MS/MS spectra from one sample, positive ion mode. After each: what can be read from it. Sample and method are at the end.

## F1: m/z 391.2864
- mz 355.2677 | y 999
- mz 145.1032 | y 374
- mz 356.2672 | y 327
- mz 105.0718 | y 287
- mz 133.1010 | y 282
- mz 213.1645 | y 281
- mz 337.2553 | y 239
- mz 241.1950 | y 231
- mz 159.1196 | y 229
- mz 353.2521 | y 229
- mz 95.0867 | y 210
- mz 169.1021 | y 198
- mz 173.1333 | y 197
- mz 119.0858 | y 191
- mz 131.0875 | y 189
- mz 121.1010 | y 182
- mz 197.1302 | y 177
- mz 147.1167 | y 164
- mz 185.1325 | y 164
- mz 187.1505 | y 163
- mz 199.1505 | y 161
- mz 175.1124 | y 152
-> The ion is C24H39O4+. It comes off at 6.1 min.

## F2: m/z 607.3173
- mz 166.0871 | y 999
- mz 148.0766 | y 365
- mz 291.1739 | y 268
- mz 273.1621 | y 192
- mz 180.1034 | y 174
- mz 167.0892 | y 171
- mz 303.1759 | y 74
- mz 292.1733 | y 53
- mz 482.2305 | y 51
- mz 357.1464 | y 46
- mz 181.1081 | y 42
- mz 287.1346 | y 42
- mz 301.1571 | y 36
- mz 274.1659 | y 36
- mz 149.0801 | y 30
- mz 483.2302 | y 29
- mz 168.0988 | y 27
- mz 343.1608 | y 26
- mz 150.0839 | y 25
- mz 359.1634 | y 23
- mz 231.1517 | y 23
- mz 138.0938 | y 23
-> C33H43N4O7+; most likely C33H42N4O7 as [M+H]+. No structure assigned. Class: Tetrapyrroles and derivatives. It comes off at 6.3 min.
Peak assignments: m/z 148.0766 C9H10NO+ | m/z 166.0871 C9H12NO2+ | m/z 180.1034 C10H14NO2+ | m/z 273.1621 C16H21N2O2+ | m/z 287.1346 C11H19N4O5+ | m/z 291.1739 C19H21N3+• | m/z 303.1759 C22H23O+ | m/z 357.1464 C19H21N2O5+ | m/z 482.2305 C26H32N3O6+

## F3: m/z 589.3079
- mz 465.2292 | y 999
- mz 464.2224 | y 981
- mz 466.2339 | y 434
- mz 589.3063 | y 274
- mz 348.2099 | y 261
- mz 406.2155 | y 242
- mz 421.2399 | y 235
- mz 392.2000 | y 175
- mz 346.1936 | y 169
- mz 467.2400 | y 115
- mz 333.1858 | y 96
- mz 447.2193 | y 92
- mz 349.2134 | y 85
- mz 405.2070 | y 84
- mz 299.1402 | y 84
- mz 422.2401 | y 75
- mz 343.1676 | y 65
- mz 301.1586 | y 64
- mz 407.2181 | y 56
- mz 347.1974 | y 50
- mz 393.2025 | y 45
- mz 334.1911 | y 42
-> C33H41N4O6+; most likely C33H40N4O6 as [M+H]+. No structure assigned. Class: Tetrapyrroles and derivatives. It comes off at 6.1 min.
Possible structures for C33H40N4O6 [M+H]+ (probability): CC=C1C(=CC2=NC(=Cc3[nH]c(CC4NC(=O)C(CC)=C4C)c(C)c3CCC(=O)O)C(CCC(=O)O)=C2C)NC(=O)C1C (in silico): 0.13 | not listed: 0.87
Peak assignments: m/z 299.1402 C17H19N2O3+ | m/z 333.1858 C23H25O2+ | m/z 343.1676 C19H23N2O4+ | m/z 346.1936 C22H24N3O+ | m/z 405.2070 C26H29O4+ | m/z 447.2193 C28H31O5+ | m/z 465.2292 C28H33O6+ | m/z 589.3063 precursor

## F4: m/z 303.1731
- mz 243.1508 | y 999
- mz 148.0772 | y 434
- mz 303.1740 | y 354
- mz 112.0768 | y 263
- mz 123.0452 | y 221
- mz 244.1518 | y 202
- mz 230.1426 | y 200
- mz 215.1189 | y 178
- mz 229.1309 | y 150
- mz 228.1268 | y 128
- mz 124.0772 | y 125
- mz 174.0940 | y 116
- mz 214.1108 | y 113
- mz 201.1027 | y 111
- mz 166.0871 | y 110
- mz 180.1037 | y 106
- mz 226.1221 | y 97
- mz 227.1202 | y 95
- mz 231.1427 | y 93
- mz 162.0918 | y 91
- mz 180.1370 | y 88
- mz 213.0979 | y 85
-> Tentative composition C17H23N2O3+. It comes off at 6.4 min.
Peak assignments: m/z 112.0768 C6H10NO+ | m/z 123.0452 C7H7O2+ | m/z 148.0772 C9H10NO+ | m/z 162.0918 C10H12NO+ | m/z 166.0871 C9H12NO2+ | m/z 201.1027 C12H13N2O+ | m/z 214.1108 C13H14N2O+• | m/z 215.1189 C13H15N2O+ | m/z 228.1268 C14H16N2O+• | m/z 230.1426 C14H18N2O+• | m/z 243.1508 C15H19N2O+ | m/z 303.1740 precursor

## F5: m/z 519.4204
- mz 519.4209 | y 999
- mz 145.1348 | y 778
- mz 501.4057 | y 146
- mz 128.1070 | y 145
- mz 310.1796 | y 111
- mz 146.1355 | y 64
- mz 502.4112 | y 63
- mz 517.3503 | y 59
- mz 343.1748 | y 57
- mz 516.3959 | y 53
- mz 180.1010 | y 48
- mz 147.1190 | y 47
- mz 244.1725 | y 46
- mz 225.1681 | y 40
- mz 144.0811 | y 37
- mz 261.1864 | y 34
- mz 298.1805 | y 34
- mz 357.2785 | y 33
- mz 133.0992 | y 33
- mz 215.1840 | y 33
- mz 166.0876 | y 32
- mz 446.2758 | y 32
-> Tentative composition C31H55N2O4+. Class: Steroids and steroid derivatives. It comes off at 6.1 min.
Possible structures for C31H54N2O4 [M+H]+ (probability): CC(=O)NCCCCCNC(=O)CCC(C)C1CCC2C3CCC4CC(O)CCC4(C)C3CC(O)C12C (in silico): 0.08 | CC(=O)NCCCCCNC1CCC2(C)C(C1)CC(O)C1C2CCC2(C)C(C(C)CCC(=O)O)CCC12: 0.03 | not listed: 0.89
Peak assignments: m/z 128.1070 C7H14NO+ | m/z 144.0811 C10H10N+ | m/z 145.1348 C7H17N2O+ | m/z 166.0876 C9H12NO2+ | m/z 261.1864 C17H25O2+ | m/z 357.2785 C24H37O2+ | m/z 501.4057 C31H53N2O3+ | m/z 519.4209 precursor

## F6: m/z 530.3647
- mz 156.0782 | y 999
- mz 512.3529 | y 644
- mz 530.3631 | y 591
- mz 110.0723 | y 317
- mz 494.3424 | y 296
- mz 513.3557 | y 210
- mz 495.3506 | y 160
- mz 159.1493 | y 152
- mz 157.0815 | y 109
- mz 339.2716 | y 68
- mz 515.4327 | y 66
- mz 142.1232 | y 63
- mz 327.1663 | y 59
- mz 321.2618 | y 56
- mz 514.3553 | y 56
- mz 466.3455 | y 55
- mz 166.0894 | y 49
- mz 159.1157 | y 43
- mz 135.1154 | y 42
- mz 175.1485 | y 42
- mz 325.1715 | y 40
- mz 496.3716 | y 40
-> Likely His-DCA, CC(CCC(=O)NC(Cc1cnc[nH]1)C(=O)O)C1CCC2C3CCC4CC(O)CCC4(C)C3CC(O)C12C or a close isomer (C30H47N3O5, [M+H]+). Class: Steroids and steroid derivatives. It comes off at 6.3 min.
Peak assignments: m/z 110.0723 C5H8N3+ | m/z 142.1232 C8H16NO+ | m/z 156.0782 C6H10N3O2+ | m/z 159.1493 C8H19N2O+ | m/z 175.1485 C13H19+ | m/z 466.3455 C29H44N3O2+ | m/z 494.3424 C30H44N3O3+ | m/z 512.3529 C30H46N3O4+ | m/z 530.3631 precursor

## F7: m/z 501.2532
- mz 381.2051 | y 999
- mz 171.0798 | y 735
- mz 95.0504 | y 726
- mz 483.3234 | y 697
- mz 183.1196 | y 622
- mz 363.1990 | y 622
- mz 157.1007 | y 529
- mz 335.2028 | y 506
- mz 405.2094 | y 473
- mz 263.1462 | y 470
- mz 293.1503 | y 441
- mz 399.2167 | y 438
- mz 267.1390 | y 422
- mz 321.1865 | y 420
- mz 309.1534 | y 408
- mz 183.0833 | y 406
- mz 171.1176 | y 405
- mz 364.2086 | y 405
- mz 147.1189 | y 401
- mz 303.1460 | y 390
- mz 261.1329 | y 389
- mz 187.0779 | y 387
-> Tentative composition C28H37O8+. This scan alone may not settle the call. It comes off at 6.5 min.

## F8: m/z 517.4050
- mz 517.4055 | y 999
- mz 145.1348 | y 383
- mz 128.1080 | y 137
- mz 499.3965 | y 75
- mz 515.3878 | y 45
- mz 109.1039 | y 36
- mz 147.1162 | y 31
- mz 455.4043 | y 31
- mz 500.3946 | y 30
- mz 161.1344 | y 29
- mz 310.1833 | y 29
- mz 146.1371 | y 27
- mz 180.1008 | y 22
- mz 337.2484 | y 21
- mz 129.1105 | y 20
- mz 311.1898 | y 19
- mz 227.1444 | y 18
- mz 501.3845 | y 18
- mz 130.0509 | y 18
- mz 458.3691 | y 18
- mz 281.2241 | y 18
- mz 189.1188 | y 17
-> Formula candidates: C31H53N2O4+ (score 0.50, explains 48%). If right, neutral C31H52N2O4, [M+H]+. Under C31H53N2O4+: assigned ions: 337.2484 C19H33N2O3+, 281.2241 C16H29N2O2+, 227.1444 C16H19O+, 145.1348 C7H17N2O+, 130.0509 C5H8NO3+, 128.1080 C7H14NO+. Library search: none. It comes off at 6.3 min.

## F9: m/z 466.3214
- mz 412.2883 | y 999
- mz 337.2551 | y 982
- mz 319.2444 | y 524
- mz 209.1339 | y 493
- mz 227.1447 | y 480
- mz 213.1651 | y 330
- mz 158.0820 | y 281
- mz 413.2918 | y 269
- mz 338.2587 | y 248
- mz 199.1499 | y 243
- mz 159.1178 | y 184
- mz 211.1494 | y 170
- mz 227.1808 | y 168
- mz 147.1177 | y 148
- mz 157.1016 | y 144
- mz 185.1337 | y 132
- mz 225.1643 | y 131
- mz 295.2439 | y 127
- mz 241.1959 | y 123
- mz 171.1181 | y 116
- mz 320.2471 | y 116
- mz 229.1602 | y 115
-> [M+H]+ of C26H43NO6, probably glycocholic acid, CC(CCC(=O)NCC(=O)O)C1CCC2C3C(O)CC4CC(O)CCC4(C)C3CC(O)C12C. Class: Steroids and steroid derivatives. It comes off at 6.4 min.
Possible structures for C26H43NO6 [M+H]+ (probability): glycocholic acid, CC(CCC(=O)NCC(=O)O)C1CCC2C3C(O)CC4CC(O)CCC4(C)C3CC(O)C12C: 0.89 | not listed: 0.11
Peak assignments: m/z 147.1177 C11H15+ | m/z 157.1016 C12H13+ | m/z 158.0820 C7H12NO3+ | m/z 159.1178 C12H15+ | m/z 171.1181 C13H15+ | m/z 185.1337 C14H17+ | m/z 199.1499 C15H19+ | m/z 209.1339 C16H17+ | m/z 211.1494 C16H19+ | m/z 213.1651 C16H21+ | m/z 225.1643 C17H21+ | m/z 227.1447 C16H19O+ | m/z 227.1808 C17H23+ | m/z 229.1602 C16H21O+ | m/z 241.1959 C18H25+ | m/z 319.2444 C24H31+ | m/z 337.2551 C24H33O+ | m/z 412.2883 C26H38NO3+

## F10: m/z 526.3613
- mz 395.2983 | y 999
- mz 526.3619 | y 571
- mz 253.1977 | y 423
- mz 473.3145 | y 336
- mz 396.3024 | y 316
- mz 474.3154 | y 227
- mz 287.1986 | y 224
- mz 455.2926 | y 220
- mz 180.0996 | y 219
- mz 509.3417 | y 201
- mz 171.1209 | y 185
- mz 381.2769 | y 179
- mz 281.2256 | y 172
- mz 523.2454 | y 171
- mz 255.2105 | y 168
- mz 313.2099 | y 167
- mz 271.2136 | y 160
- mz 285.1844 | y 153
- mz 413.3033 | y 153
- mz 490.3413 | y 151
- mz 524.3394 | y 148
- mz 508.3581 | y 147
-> No confident formula. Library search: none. It comes off at 6.6 min.

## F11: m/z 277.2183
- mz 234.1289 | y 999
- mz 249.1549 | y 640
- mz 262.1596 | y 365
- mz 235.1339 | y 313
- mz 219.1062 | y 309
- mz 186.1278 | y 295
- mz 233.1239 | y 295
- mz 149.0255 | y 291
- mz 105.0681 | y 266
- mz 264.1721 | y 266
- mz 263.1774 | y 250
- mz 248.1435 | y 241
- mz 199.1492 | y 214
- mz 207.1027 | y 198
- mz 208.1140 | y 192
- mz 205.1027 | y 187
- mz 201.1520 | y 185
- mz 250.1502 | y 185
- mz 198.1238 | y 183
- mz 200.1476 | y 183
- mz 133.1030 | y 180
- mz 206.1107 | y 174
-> No confident formula. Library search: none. It comes off at 6.3 min.

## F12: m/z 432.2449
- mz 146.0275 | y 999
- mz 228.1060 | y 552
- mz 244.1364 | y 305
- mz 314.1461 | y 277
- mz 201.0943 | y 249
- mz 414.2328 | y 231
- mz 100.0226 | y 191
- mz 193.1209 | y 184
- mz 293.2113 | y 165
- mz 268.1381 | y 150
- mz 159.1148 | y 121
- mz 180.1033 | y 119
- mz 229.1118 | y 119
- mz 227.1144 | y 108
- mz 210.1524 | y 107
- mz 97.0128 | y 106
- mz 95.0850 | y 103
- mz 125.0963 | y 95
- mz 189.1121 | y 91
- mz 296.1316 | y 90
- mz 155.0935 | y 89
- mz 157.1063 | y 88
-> Neutral losses: H2O to 414.2328. Fragments with one fitting formula: 95.0850 C7H11+. No confident formula. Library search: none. It comes off at 6.3 min.

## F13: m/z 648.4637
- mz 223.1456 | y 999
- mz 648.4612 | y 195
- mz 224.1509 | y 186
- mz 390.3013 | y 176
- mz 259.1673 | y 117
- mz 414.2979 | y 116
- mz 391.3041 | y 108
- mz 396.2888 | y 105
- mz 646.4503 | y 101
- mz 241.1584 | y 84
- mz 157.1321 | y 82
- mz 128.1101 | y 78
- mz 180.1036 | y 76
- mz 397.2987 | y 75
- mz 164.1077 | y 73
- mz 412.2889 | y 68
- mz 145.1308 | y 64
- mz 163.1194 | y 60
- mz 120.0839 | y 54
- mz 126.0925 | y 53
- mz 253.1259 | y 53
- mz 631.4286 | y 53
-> Fragments with one fitting formula: 164.1077 C10H14NO+, 126.0925 C7H12NO+. No confident formula. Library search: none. It comes off at 6.2 min.

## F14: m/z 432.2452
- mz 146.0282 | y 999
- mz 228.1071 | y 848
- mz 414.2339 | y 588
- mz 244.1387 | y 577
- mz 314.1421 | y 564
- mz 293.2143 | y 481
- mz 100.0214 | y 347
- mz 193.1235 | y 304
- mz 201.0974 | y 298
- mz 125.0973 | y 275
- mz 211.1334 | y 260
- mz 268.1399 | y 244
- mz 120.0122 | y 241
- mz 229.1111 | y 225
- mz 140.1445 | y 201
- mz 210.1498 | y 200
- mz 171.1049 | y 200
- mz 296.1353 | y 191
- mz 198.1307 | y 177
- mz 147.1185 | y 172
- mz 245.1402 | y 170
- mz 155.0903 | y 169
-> Neutral losses: H2O to 414.2339. Fragments with one fitting formula: 140.1445 C9H18N+, 125.0973 C8H13O+. No confident formula. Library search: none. It comes off at 6.2 min.

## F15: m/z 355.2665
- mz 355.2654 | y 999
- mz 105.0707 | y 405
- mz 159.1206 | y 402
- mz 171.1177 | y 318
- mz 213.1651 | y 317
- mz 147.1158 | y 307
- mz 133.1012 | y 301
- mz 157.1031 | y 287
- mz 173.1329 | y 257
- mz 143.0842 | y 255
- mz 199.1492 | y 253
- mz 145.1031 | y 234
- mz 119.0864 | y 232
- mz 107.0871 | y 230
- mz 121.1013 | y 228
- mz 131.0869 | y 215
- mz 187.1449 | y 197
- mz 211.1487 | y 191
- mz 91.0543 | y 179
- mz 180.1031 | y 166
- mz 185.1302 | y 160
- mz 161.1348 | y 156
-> The ion is C24H35O2+. It comes off at 6.1 min.

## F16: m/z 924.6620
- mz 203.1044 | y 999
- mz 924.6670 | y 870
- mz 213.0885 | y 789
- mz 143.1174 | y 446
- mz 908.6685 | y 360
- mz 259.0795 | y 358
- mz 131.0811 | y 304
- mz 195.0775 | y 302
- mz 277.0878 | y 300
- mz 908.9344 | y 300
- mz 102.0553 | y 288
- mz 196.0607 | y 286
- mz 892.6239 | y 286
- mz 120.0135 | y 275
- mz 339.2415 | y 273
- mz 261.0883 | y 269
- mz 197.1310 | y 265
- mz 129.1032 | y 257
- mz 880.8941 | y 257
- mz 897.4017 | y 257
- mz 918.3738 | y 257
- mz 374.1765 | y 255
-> Fragments with one fitting formula: 129.1032 C6H13N2O+, 102.0553 C4H8NO2+. No confident formula. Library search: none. It comes off at 6.1 min.

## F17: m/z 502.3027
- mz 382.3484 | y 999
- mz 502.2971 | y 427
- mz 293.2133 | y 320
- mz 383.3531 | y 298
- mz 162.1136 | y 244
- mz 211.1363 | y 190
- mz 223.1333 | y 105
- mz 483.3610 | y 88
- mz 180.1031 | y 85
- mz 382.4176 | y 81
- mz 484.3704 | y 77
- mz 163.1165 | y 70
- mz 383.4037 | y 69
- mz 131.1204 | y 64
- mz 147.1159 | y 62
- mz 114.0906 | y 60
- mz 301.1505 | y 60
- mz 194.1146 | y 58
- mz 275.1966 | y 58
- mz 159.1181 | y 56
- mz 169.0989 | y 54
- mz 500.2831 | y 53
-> Fragments with one fitting formula: 162.1136 C7H16NO3+, 159.1181 C12H15+. No confident formula. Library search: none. It comes off at 6.0 min.

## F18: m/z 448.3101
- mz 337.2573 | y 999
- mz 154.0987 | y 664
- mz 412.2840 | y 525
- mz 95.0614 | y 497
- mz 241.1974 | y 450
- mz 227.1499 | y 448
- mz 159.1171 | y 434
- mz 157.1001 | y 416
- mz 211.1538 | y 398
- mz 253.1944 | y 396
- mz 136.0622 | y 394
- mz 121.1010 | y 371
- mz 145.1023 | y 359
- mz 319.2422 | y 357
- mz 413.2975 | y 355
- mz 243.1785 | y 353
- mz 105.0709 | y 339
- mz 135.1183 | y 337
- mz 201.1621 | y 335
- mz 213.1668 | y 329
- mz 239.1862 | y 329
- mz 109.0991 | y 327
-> Tentative composition C26H42NO5+. It comes off at 6.4 min.

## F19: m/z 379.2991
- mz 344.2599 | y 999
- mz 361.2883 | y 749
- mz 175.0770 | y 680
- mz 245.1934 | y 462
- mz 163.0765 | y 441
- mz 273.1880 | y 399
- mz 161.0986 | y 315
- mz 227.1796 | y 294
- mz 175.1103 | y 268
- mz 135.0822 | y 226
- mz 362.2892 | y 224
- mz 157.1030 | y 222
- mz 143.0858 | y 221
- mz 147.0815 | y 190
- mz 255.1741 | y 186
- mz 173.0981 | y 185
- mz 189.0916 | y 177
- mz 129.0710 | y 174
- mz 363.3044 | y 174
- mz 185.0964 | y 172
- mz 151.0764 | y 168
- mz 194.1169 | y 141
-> Tentative composition C22H39N2O3+. It comes off at 6.4 min.
Peak assignments: m/z 129.0710 C10H9+ | m/z 143.0858 C11H11+ | m/z 147.0815 C10H11O+ | m/z 151.0764 C9H11O2+ | m/z 163.0765 C10H11O2+ | m/z 175.0770 C11H11O2+ | m/z 185.0964 C13H13O+ | m/z 189.0916 C12H13O2+ | m/z 344.2599 C22H34NO2+ | m/z 361.2883 C22H37N2O2+

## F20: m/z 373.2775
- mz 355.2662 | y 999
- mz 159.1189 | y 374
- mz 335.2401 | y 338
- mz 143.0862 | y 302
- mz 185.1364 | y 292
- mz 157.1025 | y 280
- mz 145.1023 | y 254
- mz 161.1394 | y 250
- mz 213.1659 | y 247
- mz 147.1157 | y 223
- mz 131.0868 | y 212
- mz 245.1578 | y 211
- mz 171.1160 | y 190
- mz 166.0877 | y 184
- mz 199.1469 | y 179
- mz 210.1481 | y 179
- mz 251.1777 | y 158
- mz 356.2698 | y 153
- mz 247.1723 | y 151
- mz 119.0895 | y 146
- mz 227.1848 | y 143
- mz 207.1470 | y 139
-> The ion is C24H37O3+. Much of the strong signal is not assigned to this ion. It comes off at 6.1 min.

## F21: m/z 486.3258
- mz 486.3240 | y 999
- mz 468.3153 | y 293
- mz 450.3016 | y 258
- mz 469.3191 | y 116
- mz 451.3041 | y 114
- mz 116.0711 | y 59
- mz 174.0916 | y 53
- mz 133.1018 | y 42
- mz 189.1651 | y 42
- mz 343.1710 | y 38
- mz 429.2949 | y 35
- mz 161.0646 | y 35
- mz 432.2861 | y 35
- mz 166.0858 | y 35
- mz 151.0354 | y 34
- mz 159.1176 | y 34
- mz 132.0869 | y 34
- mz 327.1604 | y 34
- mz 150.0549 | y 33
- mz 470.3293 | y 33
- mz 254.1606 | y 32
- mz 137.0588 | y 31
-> Tentative composition C29H44NO5+. This scan alone may not settle the call. It comes off at 6.3 min.
Possible structures for C29H43NO5 [M+H]+ (probability): CC12CCC3C(CCC4(O)CC(O)CCC34C=NC3CCCCC3)C1(O)CCC2C1=CC(=O)OC1: 0.17 | not listed: 0.83
Peak assignments: m/z 116.0711 C5H10NO2+ | m/z 133.1018 C10H13+ | m/z 150.0549 C8H8NO2+ | m/z 159.1176 C12H15+ | m/z 174.0916 C11H12NO+ | m/z 189.1651 C14H21+ | m/z 327.1604 C20H23O4+ | m/z 450.3016 C29H40NO3+ | m/z 468.3153 C29H42NO4+ | m/z 486.3240 precursor

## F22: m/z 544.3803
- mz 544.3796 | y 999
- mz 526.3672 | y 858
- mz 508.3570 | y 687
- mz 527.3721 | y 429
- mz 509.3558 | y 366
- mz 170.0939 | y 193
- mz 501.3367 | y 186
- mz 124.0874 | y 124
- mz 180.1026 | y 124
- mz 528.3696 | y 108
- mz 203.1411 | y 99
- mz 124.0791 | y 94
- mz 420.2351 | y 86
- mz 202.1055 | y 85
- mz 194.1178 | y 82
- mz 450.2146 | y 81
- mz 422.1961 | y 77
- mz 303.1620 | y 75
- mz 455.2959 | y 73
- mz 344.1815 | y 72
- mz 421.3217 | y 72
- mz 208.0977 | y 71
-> C31H50N3O5+; most likely C31H49N3O5 as [M+H]+. No structure assigned. Class: Steroids and steroid derivatives. This scan alone may not settle the call. It comes off at 6.4 min.
Possible structures for C31H49N3O5 [M+H]+ (probability): CC(CCC(=O)O)C1CCC2C3C(O)CC4CC(NC(Cc5cncn5C)C(=O)O)CCC4(C)C3CCC12C: 0.17 | CC(CCC(=O)NC(Cc1cncn1C)C(=O)O)C1CCC2C3CCC4CC(O)CCC4(C)C3CC(O)C12C (in silico): 0.09 | CC(CCC(=O)NC(Cc1cncn1C)C(=O)O)C1CCC2C3C(O)CC4CC(O)CCC4(C)C3CCC12C (in silico): 0.07 | not listed: 0.67
Peak assignments: m/z 124.0874 C6H10N3+ | m/z 170.0939 C7H12N3O2+ | m/z 180.1026 C10H14NO2+ | m/z 194.1178 C11H16NO2+ | m/z 208.0977 C11H14NO3+ | m/z 421.3217 C28H41N2O+ | m/z 501.3367 C29H45N2O5+ | m/z 508.3570 C31H46N3O3+ | m/z 526.3672 C31H48N3O4+ | m/z 527.3721 C31H49N3O4+• | m/z 544.3796 precursor

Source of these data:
Organisms in the study include: Homo sapiens, Rattus norvegicus
Acquired on: maXis
Preparation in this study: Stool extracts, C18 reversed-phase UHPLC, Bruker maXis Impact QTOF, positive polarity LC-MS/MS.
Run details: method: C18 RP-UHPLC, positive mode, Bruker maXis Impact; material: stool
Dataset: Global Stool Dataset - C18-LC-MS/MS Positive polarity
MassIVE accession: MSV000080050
